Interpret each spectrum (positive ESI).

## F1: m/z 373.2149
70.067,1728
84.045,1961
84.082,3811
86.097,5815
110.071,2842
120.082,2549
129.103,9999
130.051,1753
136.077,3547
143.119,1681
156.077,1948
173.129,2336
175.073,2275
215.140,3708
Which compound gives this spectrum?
By mass alone: 173.129 C8H17N2O2+, 156.077 C6H10N3O2+, 136.077 C8H10NO+, 130.051 C5H8NO3+, 129.103 C6H13N2O+, 110.071 C5H8N3+, 86.097 C5H12N+, 84.082 C5H10N+. Often a marker: 136.077 (tyrosine immonium), 110.071 (histidine immonium), 86.097 (leucine or isoleucine immonium); isomers are possible. It comes off at 216 s.

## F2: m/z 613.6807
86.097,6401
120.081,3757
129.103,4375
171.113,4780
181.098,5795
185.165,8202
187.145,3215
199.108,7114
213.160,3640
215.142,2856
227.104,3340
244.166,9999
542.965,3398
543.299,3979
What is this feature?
By mass alone: 129.103 C6H13N2O+, 120.081 C8H10N+, 86.097 C5H12N+. Often a marker: 120.081 (phenylalanine immonium), 86.097 (leucine or isoleucine immonium); isomers are possible. It comes off at 269 s.

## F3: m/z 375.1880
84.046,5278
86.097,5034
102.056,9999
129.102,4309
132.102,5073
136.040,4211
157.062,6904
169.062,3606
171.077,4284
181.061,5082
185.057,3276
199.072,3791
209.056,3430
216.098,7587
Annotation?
Best ion formula, uncertain: C15H27N4O7+. Confidence 0.69. It comes off at 196 s.
Peak assignments: 84.046 C4H6NO+; 86.097 C5H12N+; 102.056 C4H8NO2+; 129.102 C6H13N2O+; 132.102 C6H14NO2+; 136.040 C7H6NO2+; 169.062 C7H9N2O3+; 171.077 C7H11N2O3+; 181.061 C8H9N2O3+; 185.057 C7H9N2O4+; 199.072 C8H11N2O4+; 216.098 C8H14N3O4+
Chance of each structure for C15H26N4O7 [M+H]+: 0.08 Asn-Glu-Ile, CCC(C)C(NC(=O)C(CCC(=O)O)NC(=O)C(N)CC(N)=O)C(=O)O; 0.04 Asn-Glu-Leu, CC(C)CC(NC(=O)C(CCC(=O)O)NC(=O)C(N)CC(N)=O)C(=O)O; 0.88 other

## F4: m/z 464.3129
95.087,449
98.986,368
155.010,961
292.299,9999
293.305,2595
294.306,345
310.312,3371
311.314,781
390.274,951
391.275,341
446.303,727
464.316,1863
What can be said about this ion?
C23H47NO6P+; most likely C23H46NO6P as [M+H]+. No structure assigned. It comes off at 440 s.

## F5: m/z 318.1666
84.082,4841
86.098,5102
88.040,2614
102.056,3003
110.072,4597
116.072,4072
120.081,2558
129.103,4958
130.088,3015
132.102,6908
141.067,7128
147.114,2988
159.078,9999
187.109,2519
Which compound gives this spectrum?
C13H24N3O6+; most likely C13H23N3O6 as [M+H]+. No structure assigned. Confidence 0.93. It comes off at 194 s.
Peak assignments: 84.082 C5H10N+; 88.040 C3H6NO2+; 102.056 C4H8NO2+; 110.072 C5H8N3+; 116.072 C5H10NO2+; 120.081 C8H10N+; 129.103 C6H13N2O+; 132.102 C6H14NO2+; 141.067 C6H9N2O2+; 147.114 C6H15N2O2+
Chance of each structure for C13H23N3O6 [M+H]+: 0.11 Gly-Glu-Leu, CC(C)CC(NC(=O)C(CCC(=O)O)NC(=O)CN)C(=O)O; 0.08 Gly-Glu-Ile, CCC(C)C(NC(=O)C(CCC(=O)O)NC(=O)CN)C(=O)O; 0.81 other

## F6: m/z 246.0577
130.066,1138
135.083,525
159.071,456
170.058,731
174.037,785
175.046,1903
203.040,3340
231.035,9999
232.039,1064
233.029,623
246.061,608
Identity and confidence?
Likely metal adduct ion. Confidence 0.53. It comes off at 387 s.

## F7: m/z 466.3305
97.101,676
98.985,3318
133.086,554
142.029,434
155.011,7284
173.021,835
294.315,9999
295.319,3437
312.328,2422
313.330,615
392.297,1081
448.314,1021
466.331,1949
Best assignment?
Composition C23H49NO6P+; not identified further. It comes off at 467 s.

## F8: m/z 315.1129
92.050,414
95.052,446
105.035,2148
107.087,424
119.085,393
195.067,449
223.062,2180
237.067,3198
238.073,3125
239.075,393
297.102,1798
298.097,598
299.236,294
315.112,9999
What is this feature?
Losses from the precursor: H2O to 297.102, C6H6 to 237.067. By mass alone: 92.050 C6H6N+. It comes off at 438 s.

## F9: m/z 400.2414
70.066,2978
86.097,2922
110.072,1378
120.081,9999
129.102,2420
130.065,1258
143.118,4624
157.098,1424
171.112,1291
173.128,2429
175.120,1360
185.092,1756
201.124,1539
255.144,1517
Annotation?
By mass alone: 157.098 C7H13N2O2+, 143.118 C7H15N2O+, 130.065 C9H8N+, 120.081 C8H10N+. Often a marker: 120.081 (phenylalanine immonium); isomers are possible. It comes off at 245 s.

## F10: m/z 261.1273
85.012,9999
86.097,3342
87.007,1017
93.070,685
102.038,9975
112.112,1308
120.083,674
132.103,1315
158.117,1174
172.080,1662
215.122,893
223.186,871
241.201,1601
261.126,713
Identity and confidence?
By mass alone: 132.103 C6H14NO2+, 112.112 C7H14N+, 93.070 C7H9+, 86.097 C5H12N+. Often a marker: 86.097 (leucine or isoleucine immonium); isomers are possible. It comes off at 237 s.

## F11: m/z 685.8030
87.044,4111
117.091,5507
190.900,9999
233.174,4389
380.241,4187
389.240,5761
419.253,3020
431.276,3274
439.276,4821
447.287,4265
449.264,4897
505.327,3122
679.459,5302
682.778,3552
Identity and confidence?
By mass alone: 87.044 C4H7O2+. It comes off at 649 s.

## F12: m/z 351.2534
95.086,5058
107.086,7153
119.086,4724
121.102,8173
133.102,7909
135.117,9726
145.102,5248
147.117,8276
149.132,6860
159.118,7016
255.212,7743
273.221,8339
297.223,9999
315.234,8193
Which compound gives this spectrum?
C21H35O4+; most likely C21H34O4 as [M+H]+. No structure assigned. Confidence 0.89. It comes off at 346 s.
Peak assignments: 95.086 C7H11+; 107.086 C8H11+; 119.086 C9H11+; 121.102 C9H13+; 133.102 C10H13+; 135.117 C10H15+; 145.102 C11H13+; 147.117 C11H15+; 149.132 C11H17+; 159.118 C12H15+; 255.212 C19H27+; 297.223 C21H29O+; 315.234 C21H31O2+

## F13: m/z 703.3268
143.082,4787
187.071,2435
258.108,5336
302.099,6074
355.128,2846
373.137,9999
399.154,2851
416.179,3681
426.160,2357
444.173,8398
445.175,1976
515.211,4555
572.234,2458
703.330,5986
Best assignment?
C28H47N8O13+; most likely C28H46N8O13 as [M+H]+. No structure assigned. Likely class: Polypeptides. Confidence 0.86. It comes off at 221 s.
Peak assignments: 143.082 C6H11N2O2+; 187.071 C7H11N2O4+; 302.099 C11H16N3O7+; 355.128 C15H15N8O3+; 515.211 C20H31N6O10+; 703.330 C28H47N8O13+ (precursor)

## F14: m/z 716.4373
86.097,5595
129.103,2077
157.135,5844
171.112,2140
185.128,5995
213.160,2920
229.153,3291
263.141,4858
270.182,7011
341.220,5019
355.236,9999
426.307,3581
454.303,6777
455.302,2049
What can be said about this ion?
C33H62N7O8S+; most likely C33H61N7O8S as [M+H]+. No structure assigned. Likely class: Carboxylic acids and derivatives. Confidence 0.76. It comes off at 290 s.
Peak assignments: 86.097 C5H12N+; 129.103 C6H13N2O+; 157.135 C8H17N2O+; 185.128 C9H17N2O2+; 213.160 C11H21N2O2+; 263.141 C14H19N2O3+; 270.182 C13H24N3O3+; 341.220 C16H29N4O4+; 355.236 C17H31N4O4+; 454.303 C22H40N5O5+
Chance of each structure for C33H61N7O8S [M+H]+: 0.12 CCC(C)C(NC(=O)C(C)NC(=O)C(CCCCNC(C)=O)NC(=O)C(N)C(C)C)C(=O)NC(C(=O)NC(CCSC)C(=O)O)C(C)CC (in silico); 0.88 other

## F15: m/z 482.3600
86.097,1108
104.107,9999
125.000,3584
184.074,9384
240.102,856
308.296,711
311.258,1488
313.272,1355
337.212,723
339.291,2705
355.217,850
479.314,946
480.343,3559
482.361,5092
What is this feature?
Likely the lipid LPC O-16:0 (C24H52NO6P, [M+H]+). Confidence 0.75. It comes off at 434 s.
Peak assignments: 86.097 C5H12N+; 104.107 C5H14NO+; 125.000 C2H6O4P+; 184.074 C5H15NO4P+; 339.291 C21H39O3+; 482.361 C24H53NO6P+ (precursor)

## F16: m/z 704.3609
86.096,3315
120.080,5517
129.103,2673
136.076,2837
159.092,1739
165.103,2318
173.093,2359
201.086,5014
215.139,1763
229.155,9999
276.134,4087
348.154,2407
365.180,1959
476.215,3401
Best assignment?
C33H50N7O10+; most likely C33H49N7O10 as [M+H]+. No structure assigned. This scan alone may not settle the call. Confidence 0.91. It comes off at 255 s.
Peak assignments: 86.096 C5H12N+; 120.080 C8H10N+; 129.103 C6H13N2O+; 136.076 C8H10NO+; 159.092 C10H11N2+; 165.103 C9H13N2O+; 173.093 C7H13N2O3+; 201.086 C6H11N5O3+•; 215.139 C10H19N2O3+; 229.155 C11H21N2O3+; 276.134 C12H16N6O2+•; 476.215 C22H30N5O7+

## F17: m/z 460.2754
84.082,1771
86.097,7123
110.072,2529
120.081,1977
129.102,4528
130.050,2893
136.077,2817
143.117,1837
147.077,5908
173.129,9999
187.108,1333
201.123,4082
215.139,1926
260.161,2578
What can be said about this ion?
C20H38N5O7+; most likely C20H37N5O7 as [M+H]+. No structure assigned. Confidence 0.87. It comes off at 225 s.
Peak assignments: 84.082 C5H10N+; 86.097 C5H12N+; 110.072 C5H8N3+; 120.081 C8H10N+; 129.102 C6H13N2O+; 130.050 C5H8NO3+; 136.077 C8H10NO+; 147.077 C5H11N2O3+; 173.129 C8H17N2O2+; 187.108 C8H15N2O3+; 201.123 C9H17N2O3+; 215.139 C10H19N2O3+; 260.161 C11H22N3O4+

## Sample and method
Organism or sample type: Rattus norvegicus
Instrument: impact
Study design: Untargeted LC-MS/MS metabolomics of rat cecal contents arranged in a 96-deep-well plate, with blank wells interleaved between samples.
Run details: method: C18 reversed-phase UHPLC, positive mode, Bruker maXis Impact; material: cecal content
Repository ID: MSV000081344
